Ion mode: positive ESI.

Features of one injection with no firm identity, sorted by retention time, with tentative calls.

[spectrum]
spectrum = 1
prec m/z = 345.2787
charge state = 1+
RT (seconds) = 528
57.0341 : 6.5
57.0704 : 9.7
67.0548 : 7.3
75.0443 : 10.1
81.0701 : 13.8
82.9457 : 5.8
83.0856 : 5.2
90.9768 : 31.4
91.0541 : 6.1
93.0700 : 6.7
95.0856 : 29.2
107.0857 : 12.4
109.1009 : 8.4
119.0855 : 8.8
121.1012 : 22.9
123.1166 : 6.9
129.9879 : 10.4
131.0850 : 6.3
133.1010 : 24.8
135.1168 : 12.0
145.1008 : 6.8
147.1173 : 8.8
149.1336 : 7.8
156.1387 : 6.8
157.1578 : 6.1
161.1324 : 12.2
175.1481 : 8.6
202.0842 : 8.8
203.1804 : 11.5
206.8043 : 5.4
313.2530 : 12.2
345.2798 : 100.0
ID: Ion formula C23H37O2+; adduct and structure open. (p = 1.00).
Assigned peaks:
- 57.0341 = C3H5O+
- 57.0704 = C4H9+
- 67.0548 = C5H7+
- 75.0443 = C3H7O2+
- 81.0701 = C6H9+
- 83.0856 = C6H11+
- 91.0541 = C7H7+
- 93.0700 = C7H9+
- 95.0856 = C7H11+
- 107.0857 = C8H11+
- 109.1009 = C8H13+
- 119.0855 = C9H11+
- 121.1012 = C9H13+
- 123.1166 = C9H15+
- 131.0850 = C10H11+
- 133.1010 = C10H13+
- 135.1168 = C10H15+
- 145.1008 = C11H13+
- 147.1173 = C11H15+
- 149.1336 = C11H17+
- 157.1578 = C10H21O+
- 161.1324 = C12H17+
- 175.1481 = C13H19+
- 203.1804 = C15H23+
- 313.2530 = C22H33O+ (CH4O lost)
- 345.2798 = precursor

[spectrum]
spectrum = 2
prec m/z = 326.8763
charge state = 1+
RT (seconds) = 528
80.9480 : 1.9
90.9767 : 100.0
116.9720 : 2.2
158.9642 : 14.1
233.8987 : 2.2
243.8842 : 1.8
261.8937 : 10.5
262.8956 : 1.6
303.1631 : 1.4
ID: Reads as salt cluster ion (C2H6O6Cl2Na4K+). (p = 0.97)

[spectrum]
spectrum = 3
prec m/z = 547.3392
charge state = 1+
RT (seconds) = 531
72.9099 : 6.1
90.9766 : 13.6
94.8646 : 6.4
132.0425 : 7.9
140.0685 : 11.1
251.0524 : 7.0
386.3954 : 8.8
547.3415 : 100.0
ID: Ion formula probably C33H48NaO5+. Another ion of the same compound would help confirm this.

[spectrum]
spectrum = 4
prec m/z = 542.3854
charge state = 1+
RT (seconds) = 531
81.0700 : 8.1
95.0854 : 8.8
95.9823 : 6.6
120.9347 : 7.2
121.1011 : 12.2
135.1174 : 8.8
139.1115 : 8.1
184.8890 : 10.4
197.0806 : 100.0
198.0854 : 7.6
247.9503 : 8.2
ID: Ion formula probably C33H52NO5+. (p = 0.82).
Assigned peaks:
- 81.0700 = C6H9+
- 95.0854 = C7H11+
- 121.1011 = C9H13+
- 135.1174 = C10H15+
- 139.1115 = C9H15O+
- 197.0806 = C10H13O4+

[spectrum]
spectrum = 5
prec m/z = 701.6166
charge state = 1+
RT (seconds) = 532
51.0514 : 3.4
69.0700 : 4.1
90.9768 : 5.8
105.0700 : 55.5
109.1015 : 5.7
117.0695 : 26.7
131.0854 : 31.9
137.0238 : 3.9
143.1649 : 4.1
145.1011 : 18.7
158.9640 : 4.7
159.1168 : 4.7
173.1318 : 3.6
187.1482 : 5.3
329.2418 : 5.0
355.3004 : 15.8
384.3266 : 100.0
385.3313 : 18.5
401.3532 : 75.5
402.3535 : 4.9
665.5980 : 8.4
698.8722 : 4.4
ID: Ion formula probably C44H81N2O4+. Likely class: Fatty Acyls. (p = 0.67).
Assigned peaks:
- 69.0700 = C5H9+
- 105.0700 = C8H9+
- 109.1015 = C8H13+
- 117.0695 = C9H9+
- 131.0854 = C10H11+
- 145.1011 = C11H13+
- 159.1168 = C12H15+
- 187.1482 = C14H19+
- 329.2418 = C17H33N2O4+
- 355.3004 = C25H39O+
- 384.3266 = C26H42NO+
- 401.3532 = C26H45N2O+
- 665.5980 = C44H77N2O2+ (2 H2O lost)
Possible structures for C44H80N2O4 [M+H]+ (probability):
- CCCCCCC(O)CCCCCCCCCCC(=O)NCc1cccc(CNC(=O)CCCCCCCCCCC(O)CCCCCC)c1, p=53%
- none of these, p=47%

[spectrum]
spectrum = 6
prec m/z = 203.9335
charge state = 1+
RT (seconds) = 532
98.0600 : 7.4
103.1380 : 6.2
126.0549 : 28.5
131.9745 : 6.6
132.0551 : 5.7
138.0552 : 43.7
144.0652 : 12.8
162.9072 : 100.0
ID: Reads as inorganic or metal-containing ion. This scan alone may not settle the call. (p = 0.78)

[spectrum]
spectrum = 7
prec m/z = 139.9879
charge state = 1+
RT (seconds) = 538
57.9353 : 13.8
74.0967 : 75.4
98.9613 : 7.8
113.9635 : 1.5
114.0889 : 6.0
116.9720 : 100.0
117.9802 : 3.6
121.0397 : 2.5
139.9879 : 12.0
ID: Reads as inorganic or metal-containing ion. This scan alone may not settle the call. (p = 0.78)

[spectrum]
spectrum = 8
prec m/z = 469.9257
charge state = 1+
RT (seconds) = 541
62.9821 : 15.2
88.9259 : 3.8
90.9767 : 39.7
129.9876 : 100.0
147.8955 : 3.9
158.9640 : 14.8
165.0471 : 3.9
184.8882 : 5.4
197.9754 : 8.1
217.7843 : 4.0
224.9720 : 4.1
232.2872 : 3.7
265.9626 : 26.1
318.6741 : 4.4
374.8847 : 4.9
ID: Reads as inorganic or metal-containing ion. (p = 0.80)

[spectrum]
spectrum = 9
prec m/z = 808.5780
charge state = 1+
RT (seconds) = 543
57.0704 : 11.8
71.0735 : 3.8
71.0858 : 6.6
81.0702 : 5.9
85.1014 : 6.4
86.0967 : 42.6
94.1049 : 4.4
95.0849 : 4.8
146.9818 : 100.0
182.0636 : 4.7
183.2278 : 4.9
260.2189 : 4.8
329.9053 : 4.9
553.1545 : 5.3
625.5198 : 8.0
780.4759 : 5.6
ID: Ion C44H84NNaO8P+, likely [M+Na]+ of C44H84NO8P; structure open. Likely class: Glycerophospholipids. (p = 0.82).
Assigned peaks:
- 57.0704 = C4H9+
- 71.0858 = C5H11+
- 81.0702 = C6H9+
- 85.1014 = C6H13+
- 86.0967 = C5H12N+
- 95.0849 = C7H11+
- 146.9818 = C2H5NaO4P+

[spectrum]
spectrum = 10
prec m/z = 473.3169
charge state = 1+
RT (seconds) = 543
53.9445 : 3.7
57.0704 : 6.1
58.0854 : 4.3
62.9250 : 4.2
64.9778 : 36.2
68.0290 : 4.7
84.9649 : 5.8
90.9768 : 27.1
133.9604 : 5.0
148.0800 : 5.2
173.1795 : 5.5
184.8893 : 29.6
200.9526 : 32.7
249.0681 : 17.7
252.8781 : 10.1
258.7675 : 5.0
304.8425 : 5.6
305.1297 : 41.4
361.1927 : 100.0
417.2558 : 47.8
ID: Ion formula probably C29H46O3P+. (p = 0.58).
Assigned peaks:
- 57.0704 = C4H9+
- 249.0681 = C13H14O3P+
- 305.1297 = C17H22O3P+
- 361.1927 = C21H30O3P+
- 417.2558 = C25H38O3P+ (C4H8 lost)
Possible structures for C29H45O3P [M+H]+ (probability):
- bis(2,4-ditert-butylphenyl) methyl phosphite, COP(Oc1ccc(C(C)(C)C)cc1C(C)(C)C)Oc1ccc(C(C)(C)C)cc1C(C)(C)C, p=9%
- CC(C)(C)c1ccc(OP(C)(=O)Oc2ccc(C(C)(C)C)cc2C(C)(C)C)c(C(C)(C)C)c1, p=8%
- none of these, p=83%

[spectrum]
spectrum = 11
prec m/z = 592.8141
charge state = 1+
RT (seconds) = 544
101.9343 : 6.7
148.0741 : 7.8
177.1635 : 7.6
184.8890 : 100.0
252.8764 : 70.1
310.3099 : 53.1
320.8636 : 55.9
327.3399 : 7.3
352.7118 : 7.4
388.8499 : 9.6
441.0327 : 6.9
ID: Reads as inorganic or metal-containing ion. (p = 0.80)

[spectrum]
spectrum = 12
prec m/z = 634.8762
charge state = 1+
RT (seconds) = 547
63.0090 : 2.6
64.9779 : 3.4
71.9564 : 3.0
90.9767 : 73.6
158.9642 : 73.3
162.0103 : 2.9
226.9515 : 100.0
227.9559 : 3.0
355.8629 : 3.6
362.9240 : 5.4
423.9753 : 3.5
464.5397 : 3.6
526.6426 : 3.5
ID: Reads as inorganic or metal-containing ion. (p = 0.80)

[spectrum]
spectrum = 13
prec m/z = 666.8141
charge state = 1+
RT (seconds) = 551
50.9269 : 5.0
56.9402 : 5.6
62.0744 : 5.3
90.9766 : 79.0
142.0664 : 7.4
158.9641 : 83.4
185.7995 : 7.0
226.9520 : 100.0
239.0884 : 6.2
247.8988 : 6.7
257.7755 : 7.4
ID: Reads as inorganic or metal-containing ion. (p = 0.80)

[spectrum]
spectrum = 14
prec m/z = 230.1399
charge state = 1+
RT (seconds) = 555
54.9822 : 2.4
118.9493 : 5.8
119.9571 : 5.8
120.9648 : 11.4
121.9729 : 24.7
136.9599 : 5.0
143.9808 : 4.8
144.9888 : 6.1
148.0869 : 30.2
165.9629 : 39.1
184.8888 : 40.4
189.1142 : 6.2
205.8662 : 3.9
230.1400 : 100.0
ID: Ion formula probably C12H16N5+. Another ion of the same compound would help confirm this.

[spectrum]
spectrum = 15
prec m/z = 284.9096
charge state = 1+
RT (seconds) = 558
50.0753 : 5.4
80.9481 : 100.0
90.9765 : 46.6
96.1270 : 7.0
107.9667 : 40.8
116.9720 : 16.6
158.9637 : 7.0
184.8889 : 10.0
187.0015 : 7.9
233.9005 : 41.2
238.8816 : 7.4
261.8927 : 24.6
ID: Reads as inorganic or metal-containing ion. (p = 0.80)

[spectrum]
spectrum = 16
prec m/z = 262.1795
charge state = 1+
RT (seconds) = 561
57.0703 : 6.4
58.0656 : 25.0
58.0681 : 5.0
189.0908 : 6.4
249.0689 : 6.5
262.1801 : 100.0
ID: Ion formula C16H24NO2+; adduct and structure open. (p = 0.92).
Assigned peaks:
- 57.0703 = C4H9+
- 58.0656 = C3H8N+
- 189.0908 = C12H13O2+ (C4H11N lost)
- 262.1801 = precursor
Possible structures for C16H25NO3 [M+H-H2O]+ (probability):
- Axomadol, COc1cccc(C2(O)CC(O)CCC2CN(C)C)c1, p=30%
- none of these, p=70%
